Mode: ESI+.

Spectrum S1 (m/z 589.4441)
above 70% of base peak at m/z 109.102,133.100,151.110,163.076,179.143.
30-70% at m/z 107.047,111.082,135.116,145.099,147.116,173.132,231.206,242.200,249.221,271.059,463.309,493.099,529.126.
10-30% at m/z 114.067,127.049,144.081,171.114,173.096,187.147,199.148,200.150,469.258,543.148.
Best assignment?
Fragments with one fitting formula: 173.132 C13H17+, 144.081 C10H10N+, 135.116 C10H15+, 133.100 C10H13+, 109.102 C8H13+. Retention 13.9 min.

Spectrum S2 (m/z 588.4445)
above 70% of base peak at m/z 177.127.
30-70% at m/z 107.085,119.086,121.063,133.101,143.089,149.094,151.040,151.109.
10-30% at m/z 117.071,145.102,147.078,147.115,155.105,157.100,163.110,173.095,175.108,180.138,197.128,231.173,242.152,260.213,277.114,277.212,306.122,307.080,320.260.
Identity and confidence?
Fragments with one fitting formula: 145.102 C11H13+, 133.101 C10H13+, 119.086 C9H11+. Retention 14.0 min.

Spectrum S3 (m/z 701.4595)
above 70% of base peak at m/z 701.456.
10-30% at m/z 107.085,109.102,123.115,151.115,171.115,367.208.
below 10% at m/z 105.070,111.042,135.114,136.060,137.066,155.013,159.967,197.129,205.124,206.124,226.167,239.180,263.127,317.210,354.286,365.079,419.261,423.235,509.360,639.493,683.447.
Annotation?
Mass differences fit H2O to 683.447. Fragments with one fitting formula: 109.102 C8H13+, 105.070 C8H9+. Retention 13.8 min.

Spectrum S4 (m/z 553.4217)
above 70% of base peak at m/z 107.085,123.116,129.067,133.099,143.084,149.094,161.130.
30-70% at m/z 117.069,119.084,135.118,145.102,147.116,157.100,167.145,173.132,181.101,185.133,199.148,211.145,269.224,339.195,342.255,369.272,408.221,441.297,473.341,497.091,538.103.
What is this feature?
Fragments with one fitting formula: 173.132 C13H17+, 147.116 C11H15+, 145.102 C11H13+, 107.085 C8H11+. Retention 13.8 min.

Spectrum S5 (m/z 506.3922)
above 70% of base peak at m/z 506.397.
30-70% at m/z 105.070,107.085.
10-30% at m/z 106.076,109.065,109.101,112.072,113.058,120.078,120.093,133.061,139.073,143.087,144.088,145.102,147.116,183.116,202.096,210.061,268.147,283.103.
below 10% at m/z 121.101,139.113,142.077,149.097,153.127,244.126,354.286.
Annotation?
Fragments with one fitting formula: 145.102 C11H13+, 121.101 C9H13+, 109.101 C8H13+, 105.070 C8H9+. Retention 13.9 min.

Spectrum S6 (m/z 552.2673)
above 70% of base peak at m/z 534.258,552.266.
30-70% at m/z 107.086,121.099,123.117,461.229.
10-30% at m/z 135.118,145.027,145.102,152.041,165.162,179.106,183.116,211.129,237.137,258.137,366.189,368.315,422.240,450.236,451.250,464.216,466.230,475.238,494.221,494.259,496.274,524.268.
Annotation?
Ranked ion formulas (unconfirmed): C28H39N3NaO7+ 0.33. Mass differences fit H2O to 534.258, CO to 524.268. Fragments with one fitting formula: 145.102 C11H13+, 123.117 C9H15+, 107.086 C8H11+. Retention 14.0 min.

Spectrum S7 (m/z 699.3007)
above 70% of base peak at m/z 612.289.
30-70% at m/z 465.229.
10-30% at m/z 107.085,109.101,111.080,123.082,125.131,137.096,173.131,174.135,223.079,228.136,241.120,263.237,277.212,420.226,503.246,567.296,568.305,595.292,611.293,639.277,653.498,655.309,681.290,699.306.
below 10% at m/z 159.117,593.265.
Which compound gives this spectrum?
Ranked ion formulas (unconfirmed): C38H43N4O9+ 0.12. Mass differences fit H2O to 681.290, CO2 to 655.309, C2H4O2 to 639.277. Fragments with one fitting formula: 159.117 C12H15+, 125.131 C9H17+, 109.101 C8H13+, 107.085 C8H11+. Retention 13.9 min.

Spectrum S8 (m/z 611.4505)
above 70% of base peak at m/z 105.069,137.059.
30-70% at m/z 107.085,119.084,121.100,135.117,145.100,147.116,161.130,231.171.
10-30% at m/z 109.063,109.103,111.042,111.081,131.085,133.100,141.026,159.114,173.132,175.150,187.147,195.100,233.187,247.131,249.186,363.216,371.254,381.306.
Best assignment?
Fragments with one fitting formula: 145.100 C11H13+, 135.117 C10H15+, 133.100 C10H13+, 107.085 C8H11+, 105.069 C8H9+. Retention 13.9 min.

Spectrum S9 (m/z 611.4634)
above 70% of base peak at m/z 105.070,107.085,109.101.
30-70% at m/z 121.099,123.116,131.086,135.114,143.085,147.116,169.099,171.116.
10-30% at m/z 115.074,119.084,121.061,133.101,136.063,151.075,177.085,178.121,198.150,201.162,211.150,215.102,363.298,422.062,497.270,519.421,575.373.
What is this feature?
Fragments with one fitting formula: 133.101 C10H13+, 131.086 C10H11+, 123.116 C9H15+, 109.101 C8H13+, 105.070 C8H9+. Retention 14.0 min.

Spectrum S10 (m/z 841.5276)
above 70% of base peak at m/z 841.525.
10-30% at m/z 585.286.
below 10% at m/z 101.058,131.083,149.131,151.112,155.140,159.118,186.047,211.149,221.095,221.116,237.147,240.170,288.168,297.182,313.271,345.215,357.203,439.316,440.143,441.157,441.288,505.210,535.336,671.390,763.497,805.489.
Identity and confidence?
Unassigned. Retention 13.8 min.

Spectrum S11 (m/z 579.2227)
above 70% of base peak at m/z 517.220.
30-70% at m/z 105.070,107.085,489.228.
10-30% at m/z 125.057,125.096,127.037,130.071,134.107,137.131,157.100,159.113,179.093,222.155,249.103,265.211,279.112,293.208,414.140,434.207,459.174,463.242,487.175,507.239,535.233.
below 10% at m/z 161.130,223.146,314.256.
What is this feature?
Mass differences fit CO2 to 535.233. Fragments with one fitting formula: 107.085 C8H11+, 105.070 C8H9+. Retention 13.7 min.

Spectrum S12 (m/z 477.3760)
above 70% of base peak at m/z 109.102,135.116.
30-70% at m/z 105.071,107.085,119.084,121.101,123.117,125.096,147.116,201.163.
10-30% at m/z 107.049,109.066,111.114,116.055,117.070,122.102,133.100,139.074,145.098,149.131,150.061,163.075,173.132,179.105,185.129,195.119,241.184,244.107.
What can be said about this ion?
Ranked ion formulas (unconfirmed): C26H53O7+ 0.27. Fragments with one fitting formula: 173.132 C13H17+, 123.117 C9H15+, 121.101 C9H13+, 109.102 C8H13+, 109.066 C7H9O+. Retention 13.8 min.

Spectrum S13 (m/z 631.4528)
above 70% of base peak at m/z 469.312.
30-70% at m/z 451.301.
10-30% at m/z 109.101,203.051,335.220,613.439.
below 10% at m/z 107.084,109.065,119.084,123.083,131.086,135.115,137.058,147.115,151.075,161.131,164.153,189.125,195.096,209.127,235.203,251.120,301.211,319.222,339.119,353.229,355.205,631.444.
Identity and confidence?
Mass differences fit H2O to 613.439. Fragments with one fitting formula: 109.101 C8H13+. Retention 13.7 min.

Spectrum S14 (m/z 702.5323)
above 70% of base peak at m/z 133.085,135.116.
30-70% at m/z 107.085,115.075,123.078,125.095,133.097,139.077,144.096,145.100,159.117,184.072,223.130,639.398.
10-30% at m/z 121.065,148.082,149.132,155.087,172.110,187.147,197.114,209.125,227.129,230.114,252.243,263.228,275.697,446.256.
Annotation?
Fragments with one fitting formula: 159.117 C12H15+, 149.132 C11H17+, 145.100 C11H13+. Retention 13.9 min.

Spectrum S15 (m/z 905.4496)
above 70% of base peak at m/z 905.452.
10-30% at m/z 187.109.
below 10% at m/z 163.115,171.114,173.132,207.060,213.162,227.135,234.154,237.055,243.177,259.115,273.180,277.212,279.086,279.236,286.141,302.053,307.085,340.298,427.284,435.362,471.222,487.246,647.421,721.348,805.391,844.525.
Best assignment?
Ion formula probably C42H74KO18+. Another ion of the same compound would help confirm this. (p = 0.73). Retention 13.8 min.

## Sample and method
Source: Oldenlandia diffusa
Acquired on: 6545 Q-TOF LC/MS
Preparation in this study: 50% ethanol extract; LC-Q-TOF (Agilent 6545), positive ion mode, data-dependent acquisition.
Material: herbal medicine (traditional Chinese medicine) extract
Extract: 50% ethanol
Dataset: TCM BHSSC 50% EtOH extract Positive ion data
